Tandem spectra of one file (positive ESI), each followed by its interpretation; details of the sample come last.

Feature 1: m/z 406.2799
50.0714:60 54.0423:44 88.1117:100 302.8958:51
Tentative composition C20H40NO7+. A better scan would help confirm this. Much of the strong signal is not assigned to this ion. The spectrum may be mixed. Retention 16.8 min. Energy setting: 30.

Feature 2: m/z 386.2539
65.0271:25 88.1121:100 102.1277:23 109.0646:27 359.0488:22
Small ions: 109.0646 C7H9O+, 102.1277 C6H16N+, 88.1121 C5H14N+. Ranked ion formulas (unconfirmed): C20H36NO6+ 0.44. The spectrum may be mixed. Retention 16.9 min. Energy setting: 30.

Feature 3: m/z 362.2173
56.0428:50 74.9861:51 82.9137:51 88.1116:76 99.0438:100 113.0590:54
Tentative composition C17H32NO7+. A better scan would help confirm this. (p = 0.75). Retention 16.9 min. Energy setting: 30.
Annotated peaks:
- 99.0438 C5H7O2+
- 113.0590 C6H9O2+

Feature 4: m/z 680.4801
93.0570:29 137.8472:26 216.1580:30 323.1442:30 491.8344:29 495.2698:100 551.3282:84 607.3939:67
Tentative composition C42H67NO4P+. A better scan would help confirm this. Retention 16.9 min. Energy setting: 30.

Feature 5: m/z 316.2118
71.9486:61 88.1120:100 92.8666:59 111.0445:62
Tentative composition C16H30NO5+. (p = 0.89) The spectrum may be mixed. Retention 16.9 min. Energy setting: 30.
Annotated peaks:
- 88.1120 C5H14N+
- 111.0445 C6H7O2+

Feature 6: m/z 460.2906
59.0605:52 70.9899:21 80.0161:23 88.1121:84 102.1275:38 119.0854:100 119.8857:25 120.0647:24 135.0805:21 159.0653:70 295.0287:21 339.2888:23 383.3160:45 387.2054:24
Tentative composition C23H42NO8+. The call may need more than this one scan. (p = 0.73) The spectrum may be mixed. Retention 16.9 min. Energy setting: 30.
Annotated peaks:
- 119.0854 C9H11+
- 135.0805 C9H11O+
- 159.0653 C7H11O4+
- 339.2888 C21H39O3+

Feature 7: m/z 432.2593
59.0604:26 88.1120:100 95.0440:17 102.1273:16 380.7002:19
Small ions: 102.1273 C6H16N+, 88.1120 C5H14N+, 59.0604 C2H7N2+. The spectrum may be mixed. Retention 16.9 min. Energy setting: 30.

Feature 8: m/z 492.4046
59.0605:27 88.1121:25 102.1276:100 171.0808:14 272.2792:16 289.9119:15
Tentative composition C30H54NO4+. (p = 0.65) The spectrum may be mixed. Retention 16.9 min. Energy setting: 30.
Annotated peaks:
- 88.1121 C5H14N+
- 102.1276 C6H16N+
- 171.0808 C12H11O+

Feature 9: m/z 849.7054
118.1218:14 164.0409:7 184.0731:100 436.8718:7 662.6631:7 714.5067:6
A weak lead: PC 39:0, C47H94NO8P, [M+NH4]+. (p = 0.69). Retention 16.9 min. Energy setting: 30.
Annotated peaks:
- 118.1218 C6H16NO+
- 184.0731 C5H15NO4P+

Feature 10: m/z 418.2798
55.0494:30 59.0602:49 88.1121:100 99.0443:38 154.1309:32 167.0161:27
Tentative composition C21H40NO7+. This ion alone may not settle the call. (p = 0.57) The spectrum may be mixed. Retention 16.9 min. Energy setting: 30.
Annotated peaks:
- 88.1121 C5H14N+
- 99.0443 C5H7O2+

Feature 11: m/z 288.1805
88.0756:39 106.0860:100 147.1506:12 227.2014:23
Ion formula C14H26NO5+; adduct and structure open. A better scan would help confirm this. (p = 0.92) The spectrum may be mixed. Retention 16.9 min. Energy setting: 30.
Annotated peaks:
- 88.0756 C4H10NO+
- 106.0860 C4H12NO2+

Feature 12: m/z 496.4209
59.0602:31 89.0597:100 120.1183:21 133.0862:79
C26H58NO7+; most likely C26H54O7 as [M+NH4]+. No structure assigned. A better scan would help confirm this. (p = 0.85). Retention 16.9 min. Energy setting: 30.
Structure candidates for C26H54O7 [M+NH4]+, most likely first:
- 3,6,9,12,15,18-Hexaoxadotriacontan-1-ol, CCCCCCCCCCCCCCOCCOCCOCCOCCOCCOCCO 28%
- CCCCCCCCCCCCC(C)OCCOCCOCCOCCOCCOCCO (in silico) 5%
- not listed 67%

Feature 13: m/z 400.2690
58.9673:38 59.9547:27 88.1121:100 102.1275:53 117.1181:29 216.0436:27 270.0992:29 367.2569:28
Tentative composition C21H38NO6+. A better scan would help confirm this. The spectrum may be mixed. Retention 16.9 min. Energy setting: 30.

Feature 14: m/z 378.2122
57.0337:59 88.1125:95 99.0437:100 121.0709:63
Ion formula C17H32NO8+; adduct and structure open. A better scan would help confirm this. (p = 0.91). Retention 16.9 min. Energy setting: 30.
Annotated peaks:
- 57.0337 C3H5O+
- 88.1125 C5H14N+
- 99.0437 C5H7O2+

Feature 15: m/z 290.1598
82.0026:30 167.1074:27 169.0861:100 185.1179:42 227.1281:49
C13H24NO6+; most likely C13H20O6 as [M+NH4]+. No structure assigned. A better scan would help confirm this. (p = 0.83). Retention 16.9 min. Energy setting: 30.
Annotated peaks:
- 167.1074 C10H15O2+
- 169.0861 C9H13O3+
- 185.1179 C10H17O3+
- 227.1281 C12H19O4+

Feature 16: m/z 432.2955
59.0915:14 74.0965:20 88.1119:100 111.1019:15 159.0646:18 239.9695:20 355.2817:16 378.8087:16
Tentative composition C22H42NO7+. A better scan would help confirm this. (p = 0.71) The spectrum may be mixed. Retention 16.9 min. Energy setting: 30.
Annotated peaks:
- 74.0965 C4H12N+
- 88.1119 C5H14N+
- 159.0646 C7H11O4+

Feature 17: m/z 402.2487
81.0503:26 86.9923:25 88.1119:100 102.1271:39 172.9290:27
Tentative composition C20H36NO7+. This ion alone may not settle the call. (p = 0.71) The spectrum may be mixed. Retention 16.9 min. Energy setting: 30.
Annotated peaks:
- 88.1119 C5H14N+
- 102.1271 C6H16N+

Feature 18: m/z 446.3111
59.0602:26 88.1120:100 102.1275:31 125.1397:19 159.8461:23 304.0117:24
Small ions: 102.1275 C6H16N+, 88.1120 C5H14N+, 59.0602 C2H7N2+. The spectrum may be mixed. Retention 16.9 min. Energy setting: 30.

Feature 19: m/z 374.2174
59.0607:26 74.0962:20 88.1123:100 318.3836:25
Tentative composition C18H32NO7+. A better scan would help confirm this. (p = 0.78) The spectrum may be mixed. Retention 16.9 min. Energy setting: 30.
Annotated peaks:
- 74.0962 C4H12N+
- 88.1123 C5H14N+

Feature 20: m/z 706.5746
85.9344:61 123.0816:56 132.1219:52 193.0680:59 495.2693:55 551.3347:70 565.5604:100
Tentative composition C39H81NO7P+. A better scan would help confirm this. Much of the strong signal is not assigned to this ion. Retention 16.9 min. Energy setting: 30.

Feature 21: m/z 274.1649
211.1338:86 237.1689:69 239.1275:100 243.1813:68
Ion formula C13H24NO5+; adduct and structure open. A better scan would help confirm this. The spectrum may be mixed. Retention 16.9 min. Energy setting: 30.

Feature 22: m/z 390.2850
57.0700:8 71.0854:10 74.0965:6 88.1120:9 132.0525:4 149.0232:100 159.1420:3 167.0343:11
Small ions: 88.1120 C5H14N+, 74.0965 C4H12N+, 71.0854 C5H11+, 57.0700 C4H9+. The spectrum may be mixed. Retention 16.9 min. Energy setting: 30.

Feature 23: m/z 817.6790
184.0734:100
Tentative composition C46H94N2O7P+. (p = 0.70). Retention 16.9 min. Energy setting: 30.
Annotated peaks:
- 184.0734 C5H15NO4P+

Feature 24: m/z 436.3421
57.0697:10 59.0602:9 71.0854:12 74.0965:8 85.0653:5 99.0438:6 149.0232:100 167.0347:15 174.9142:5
C26H46NO4+; most likely C26H42O4 as [M+NH4]+. No structure assigned. Class: Benzene and substituted derivatives. (p = 0.91). Retention 16.9 min. Energy setting: 30.
Annotated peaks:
- 57.0697 C4H9+
- 71.0854 C5H11+
- 85.0653 C5H9O+
- 99.0438 C5H7O2+
- 149.0232 C8H5O3+
Structure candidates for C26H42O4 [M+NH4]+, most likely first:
- Dinonyl phthalate, CCCCCCCCCOC(=O)c1ccccc1C(=O)OCCCCCCCCC 11%
- Octyl decyl phthalate, CCCCCCCCCCOC(=O)c1ccccc1C(=O)OCCCCCCCC 5%
- 1-O-heptyl 2-O-undecyl benzene-1,2-dicarboxylate, CCCCCCCCCCCOC(=O)c1ccccc1C(=O)OCCCCCCC 4%
- bis(2-ethylheptyl) benzene-1,2-dicarboxylate, CCCCCC(CC)COC(=O)c1ccccc1C(=O)OCC(CC)CCCCC 3%
- not listed 77%

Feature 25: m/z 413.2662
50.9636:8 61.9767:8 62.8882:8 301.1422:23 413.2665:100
Ion formula C24H38NaO4+; adduct and structure open. A better scan would help confirm this. Retention 16.9 min. Energy setting: 30.

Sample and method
Species: Caenorhabditis elegans
Instrument: Thermo Orbitrap ID-X Tribrid
Study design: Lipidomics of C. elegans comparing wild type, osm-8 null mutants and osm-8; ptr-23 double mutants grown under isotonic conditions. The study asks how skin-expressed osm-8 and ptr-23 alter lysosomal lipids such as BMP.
Sample metadata: time: day 1 adult; medium: NGM plates with OP50, 51 mM NaCl; genotype: osm-8(dr170) mutant; material: whole worms (day 1 adults); method: positive mode lipidomics, C18
Dataset: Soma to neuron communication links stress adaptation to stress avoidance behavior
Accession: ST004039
